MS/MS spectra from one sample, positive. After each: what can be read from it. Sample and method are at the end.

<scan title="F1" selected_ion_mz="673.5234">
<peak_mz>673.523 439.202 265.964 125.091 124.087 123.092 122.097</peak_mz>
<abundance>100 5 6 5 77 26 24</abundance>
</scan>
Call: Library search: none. No formula scored well. Small ions: 124.087 C6H10N3+, 123.092 C7H11N2+. Observed at 1327 s.

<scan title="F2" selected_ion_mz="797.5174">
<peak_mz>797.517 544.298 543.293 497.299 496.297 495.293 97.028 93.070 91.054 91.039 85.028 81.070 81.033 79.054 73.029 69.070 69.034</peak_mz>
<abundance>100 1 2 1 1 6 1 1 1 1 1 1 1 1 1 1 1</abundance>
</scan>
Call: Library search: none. No formula scored well. Small ions: 97.028 C5H5O2+, 93.070 C7H9+, 91.054 C7H7+, 91.039 C3H7O3+, 85.028 C4H5O2+, 81.070 C6H9+, 81.033 C5H5O+, 79.054 C6H7+, 73.029 C3H5O2+, 69.070 C5H9+, 69.034 C4H5O+. Observed at 1329 s.

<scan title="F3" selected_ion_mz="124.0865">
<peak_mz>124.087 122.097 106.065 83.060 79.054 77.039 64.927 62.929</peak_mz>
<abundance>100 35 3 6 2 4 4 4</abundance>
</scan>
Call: Best ion formula, uncertain: C6H10N3+. The call may need more than this one scan. Observed at 1333 s.

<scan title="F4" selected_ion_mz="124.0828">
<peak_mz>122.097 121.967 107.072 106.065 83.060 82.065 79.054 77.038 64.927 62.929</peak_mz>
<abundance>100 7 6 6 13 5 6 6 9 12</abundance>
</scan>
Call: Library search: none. No formula scored well. Observed at 1341 s.

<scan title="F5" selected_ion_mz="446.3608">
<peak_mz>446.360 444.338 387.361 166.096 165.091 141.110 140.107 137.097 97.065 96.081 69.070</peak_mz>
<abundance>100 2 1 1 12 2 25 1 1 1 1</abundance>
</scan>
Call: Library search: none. No formula scored well. Small ions: 140.107 C8H14NO+, 97.065 C6H9O+, 69.070 C5H9+. Observed at 1347 s.

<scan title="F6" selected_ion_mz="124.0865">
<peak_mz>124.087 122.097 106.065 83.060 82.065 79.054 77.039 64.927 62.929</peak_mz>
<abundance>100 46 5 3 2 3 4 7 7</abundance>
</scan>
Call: Best ion formula, uncertain: C6H10N3+. The call may need more than this one scan. Observed at 1360 s.

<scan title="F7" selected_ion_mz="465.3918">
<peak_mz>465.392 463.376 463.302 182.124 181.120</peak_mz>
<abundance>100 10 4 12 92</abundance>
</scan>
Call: Best ion formula, uncertain: C27H54NaO4+. Observed at 1369 s.
Peak assignments: 465.392 precursor; 181.120 C9H18NaO2+

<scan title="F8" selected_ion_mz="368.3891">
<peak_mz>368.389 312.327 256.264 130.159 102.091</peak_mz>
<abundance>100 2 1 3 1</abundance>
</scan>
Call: [M+H]+ of C24H49NO; a weak lead is N,N-dibutylhexadecanamide, CCCCCCCCCCCCCCCC(=O)N(CCCC)CCCC or something close to it. Likely class: Fatty Acyls. Observed at 1369 s.
Peak assignments: 368.389 precursor; 312.327 C20H42NO+ (loss of C4H8); 256.264 C16H34NO+; 130.159 C8H20N+; 102.091 C5H12NO+
Ranked candidates for C24H49NO [M+H]+: N,N-dibutylhexadecanamide, CCCCCCCCCCCCCCCC(=O)N(CCCC)CCCC, p=41%; CCCCCCCCCCCCCCCC(=O)N(CC(C)C)CC(C)C (in silico), p=7%; something else, p=52%

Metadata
Organism or sample type: Pseudo-nitzschia multistriata
Acquired on: Bruker Daltonics maXis series
Material: cell pellet endo-metabolites
Medium: artificial sea water
Data set: MetaboLights MTBLS1714 - GNPS A metabolomics exploration of the sexual phase in the marine diatom Pseudo-nitzschia multistriata
Repository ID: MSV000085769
